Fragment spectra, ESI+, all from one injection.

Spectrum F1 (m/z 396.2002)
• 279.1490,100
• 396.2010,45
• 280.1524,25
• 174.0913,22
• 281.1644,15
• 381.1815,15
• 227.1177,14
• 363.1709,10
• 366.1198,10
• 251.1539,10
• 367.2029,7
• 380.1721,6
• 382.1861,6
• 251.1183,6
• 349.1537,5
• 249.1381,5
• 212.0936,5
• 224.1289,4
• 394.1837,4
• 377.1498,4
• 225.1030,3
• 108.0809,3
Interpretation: Likely formula C23H26N2O4 ([M+H]+, ion C23H27N2O4+). The selected precursor is its M+1 isotope peak. Retention 26.2 min.

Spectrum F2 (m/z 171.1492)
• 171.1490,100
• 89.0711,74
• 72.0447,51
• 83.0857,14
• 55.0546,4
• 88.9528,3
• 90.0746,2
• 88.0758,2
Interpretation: Likely formula C9H18N2O ([M+H]+, ion C9H19N2O+). Retention 26.2 min.
Structure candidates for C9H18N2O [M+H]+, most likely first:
  3-Cyclohexyl-1,1-dimethylurea, CN(C)C(=O)NC1CCCCC1: 14%
  other: 86%
Fragment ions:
  55.0546 = C4H7+
  72.0447 = C3H6NO+ (C6H13N lost)
  83.0857 = C6H11+ (C3H8N2O lost)
  89.0711 = C3H9N2O+ (C6H10 lost)
  171.1490 = precursor

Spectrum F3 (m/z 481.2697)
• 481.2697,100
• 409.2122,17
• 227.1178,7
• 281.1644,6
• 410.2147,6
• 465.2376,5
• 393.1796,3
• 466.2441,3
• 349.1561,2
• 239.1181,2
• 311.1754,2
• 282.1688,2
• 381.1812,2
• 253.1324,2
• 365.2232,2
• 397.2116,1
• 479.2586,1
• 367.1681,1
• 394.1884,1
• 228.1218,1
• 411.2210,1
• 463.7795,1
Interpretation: Formula candidates: C28H37N2O5+ (score 0.45, explains 90%). Retention 26.3 min.

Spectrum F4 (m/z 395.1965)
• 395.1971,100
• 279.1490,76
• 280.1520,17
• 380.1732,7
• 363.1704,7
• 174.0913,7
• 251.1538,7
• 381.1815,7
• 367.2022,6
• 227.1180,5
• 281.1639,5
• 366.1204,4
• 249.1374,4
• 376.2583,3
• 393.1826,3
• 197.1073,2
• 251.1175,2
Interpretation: Likely formula C23H26N2O4 ([M+H]+, ion C23H27N2O4+). Retention 26.3 min.
Structure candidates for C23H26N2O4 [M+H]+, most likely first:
  C=CC1CN2CCC3=c4c(OC)cccc4=NC3=C2CC1C(=COC)C(=O)OC: 10%
  other: 90%
Fragment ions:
  174.0913 = C11H12NO+
  227.1180 = C14H15N2O+
  249.1374 = C17H17N2+
  251.1538 = C17H19N2+
  279.1490 = C18H19N2O+
  281.1639 = C18H21N2O+
  363.1704 = C22H23N2O3+ (CH4O lost)
  367.2022 = C22H27N2O3+ (CO lost)
  381.1815 = C22H25N2O4+ (CH2 lost)
  395.1971 = precursor

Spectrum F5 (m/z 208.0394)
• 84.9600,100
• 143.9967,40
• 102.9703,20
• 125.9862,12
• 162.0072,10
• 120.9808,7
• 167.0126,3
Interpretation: Reads as calcium adduct ion (CaC7H10N3O2+). Retention 26.3 min.

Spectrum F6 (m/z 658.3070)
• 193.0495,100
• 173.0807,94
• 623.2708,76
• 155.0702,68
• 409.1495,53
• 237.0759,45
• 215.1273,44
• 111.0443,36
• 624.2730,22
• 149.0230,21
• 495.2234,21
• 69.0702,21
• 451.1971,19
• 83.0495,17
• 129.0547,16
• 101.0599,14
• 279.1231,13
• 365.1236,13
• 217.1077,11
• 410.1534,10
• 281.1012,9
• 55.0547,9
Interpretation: Ion formula probably C31H48NO14+. Retention 26.3 min.
Fragment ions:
  55.0547 = C4H7+
  69.0702 = C5H9+
  83.0495 = C5H7O+
  101.0599 = C5H9O2+
  111.0443 = C6H7O2+
  129.0547 = C6H9O3+
  149.0230 = C8H5O3+
  155.0702 = C8H11O3+
  173.0807 = C8H13O4+
  193.0495 = C10H9O4+
  215.1273 = C11H19O4+
  217.1077 = C10H17O5+
  237.0759 = C12H13O5+
  279.1231 = C15H19O5+
  281.1012 = C14H17O6+
  365.1236 = C18H21O8+
  409.1495 = C20H25O9+
  451.1971 = C23H31O9+
  495.2234 = C25H35O10+
  623.2708 = C31H43O13+ (H2O + NH3 lost)

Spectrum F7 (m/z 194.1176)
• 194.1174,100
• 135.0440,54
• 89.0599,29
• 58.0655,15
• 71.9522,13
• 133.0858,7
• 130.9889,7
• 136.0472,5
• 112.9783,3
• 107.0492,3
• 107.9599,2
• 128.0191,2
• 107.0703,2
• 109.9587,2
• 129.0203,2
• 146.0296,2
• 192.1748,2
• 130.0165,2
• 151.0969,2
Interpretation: Ion formula C11H16NO2+; adduct and structure open. This scan alone may not settle the call. Retention 26.3 min.
Structure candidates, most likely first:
  (3-carboxyphenyl)methyl-trimethylazanium, C[N+](C)(C)Cc1cccc(C(=O)O)c1 as [M]+: 20%
  (4-carboxyphenyl)methyl-trimethylazanium, C[N+](C)(C)Cc1ccc(C(=O)O)cc1 as [M]+: 15%
  1,3-Benzodioxolylbutanamine, CCC(N)Cc1ccc2c(c1)OCO2 as [M+H]+: 10%
  other: 55%
Fragment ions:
  58.0655 = C3H8N+
  107.0492 = C7H7O+ (C4H9NO lost)
  135.0440 = C8H7O2+ (C3H9N lost)
  194.1174 = precursor

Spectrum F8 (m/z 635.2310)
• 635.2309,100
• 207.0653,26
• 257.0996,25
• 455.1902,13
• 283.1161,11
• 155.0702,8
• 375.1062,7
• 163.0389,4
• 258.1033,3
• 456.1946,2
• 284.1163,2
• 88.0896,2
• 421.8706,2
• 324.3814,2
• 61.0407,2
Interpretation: Formula candidates: C29H40NaO14+ (score 0.44, explains 85%). Retention 26.3 min.

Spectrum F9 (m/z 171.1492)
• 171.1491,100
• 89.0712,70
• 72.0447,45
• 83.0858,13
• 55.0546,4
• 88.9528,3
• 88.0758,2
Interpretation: Likely formula C9H18N2O ([M+H]+, ion C9H19N2O+). Retention 26.3 min.
Structure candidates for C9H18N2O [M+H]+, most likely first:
  3-Cyclohexyl-1,1-dimethylurea, CN(C)C(=O)NC1CCCCC1: 14%
  other: 86%
Fragment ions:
  55.0546 = C4H7+
  72.0447 = C3H6NO+ (C6H13N lost)
  83.0858 = C6H11+ (C3H8N2O lost)
  89.0712 = C3H9N2O+ (C6H10 lost)
  171.1491 = precursor

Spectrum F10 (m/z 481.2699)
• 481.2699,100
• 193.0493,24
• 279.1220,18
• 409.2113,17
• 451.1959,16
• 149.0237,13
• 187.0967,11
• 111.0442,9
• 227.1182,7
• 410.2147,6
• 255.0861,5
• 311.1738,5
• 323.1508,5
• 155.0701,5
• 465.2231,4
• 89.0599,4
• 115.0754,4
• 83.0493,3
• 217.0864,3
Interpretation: Formula candidates: C28H37N2O5+ (score 0.42, explains 79%). Fragments with one fitting formula: 89.0599 C4H9O2+. Possible markers: 89.0599 (polyethylene glycol unit). Retention 26.3 min.

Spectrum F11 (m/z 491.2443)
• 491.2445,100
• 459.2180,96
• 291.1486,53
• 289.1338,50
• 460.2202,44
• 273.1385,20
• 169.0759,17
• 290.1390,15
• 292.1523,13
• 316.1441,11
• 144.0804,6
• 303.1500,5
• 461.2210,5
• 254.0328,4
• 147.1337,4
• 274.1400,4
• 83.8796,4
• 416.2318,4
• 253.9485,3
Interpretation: Ion formula probably C31H31N4O2+. Retention 26.3 min.
Fragment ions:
  144.0804 = C10H10N+
  169.0759 = C11H9N2+
  273.1385 = C19H17N2+
  289.1338 = C19H17N2O+
  291.1486 = C19H19N2O+
  303.1500 = C20H19N2O+
  316.1441 = C20H18N3O+
  459.2180 = C30H27N4O+ (CH4O lost)
  491.2445 = precursor

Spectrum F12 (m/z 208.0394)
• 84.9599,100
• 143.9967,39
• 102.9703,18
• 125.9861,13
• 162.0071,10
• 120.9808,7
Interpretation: Reads as calcium adduct ion (CaC7H10N3O2+). Retention 26.3 min.

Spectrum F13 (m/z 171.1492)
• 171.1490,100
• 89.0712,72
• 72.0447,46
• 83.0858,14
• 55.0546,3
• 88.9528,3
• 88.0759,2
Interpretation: Likely formula C9H18N2O ([M+H]+, ion C9H19N2O+). Retention 26.4 min.
Structure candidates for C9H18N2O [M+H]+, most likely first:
  3-Cyclohexyl-1,1-dimethylurea, CN(C)C(=O)NC1CCCCC1: 14%
  other: 86%
Fragment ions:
  55.0546 = C4H7+
  72.0447 = C3H6NO+ (C6H13N lost)
  83.0858 = C6H11+ (C3H8N2O lost)
  89.0712 = C3H9N2O+ (C6H10 lost)
  171.1490 = precursor

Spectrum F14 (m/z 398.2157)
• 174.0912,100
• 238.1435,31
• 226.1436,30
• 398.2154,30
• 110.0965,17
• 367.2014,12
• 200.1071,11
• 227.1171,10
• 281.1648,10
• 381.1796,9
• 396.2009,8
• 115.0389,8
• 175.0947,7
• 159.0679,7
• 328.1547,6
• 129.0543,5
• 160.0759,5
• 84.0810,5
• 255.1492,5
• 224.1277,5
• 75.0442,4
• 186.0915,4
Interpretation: Likely formula C23H28N2O4 ([M+H]+, ion C23H29N2O4+). The selected precursor is its M+1 isotope peak. Retention 26.4 min.

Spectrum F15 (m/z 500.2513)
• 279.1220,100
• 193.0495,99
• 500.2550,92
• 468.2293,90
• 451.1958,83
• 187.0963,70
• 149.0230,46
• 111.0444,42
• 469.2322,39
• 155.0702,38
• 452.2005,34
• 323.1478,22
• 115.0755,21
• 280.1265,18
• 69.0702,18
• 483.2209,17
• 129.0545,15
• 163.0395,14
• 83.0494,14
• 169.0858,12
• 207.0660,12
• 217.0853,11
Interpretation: Formula candidates: C30H34N3O4+ (score 0.11, explains 80%). Fragments with one fitting formula: 111.0444 C6H7O2+, 83.0494 C5H7O+, 69.0702 C5H9+. Retention 26.4 min.

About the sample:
Species: Mitragyna speciosa
MS platform: Q Exactive Plus
Strain: red vein
Method: positive mode, Q Exactive Plus
Material: leaf
Title: Mitragyna speciosa alkaloid fraction from MeOH crude extract
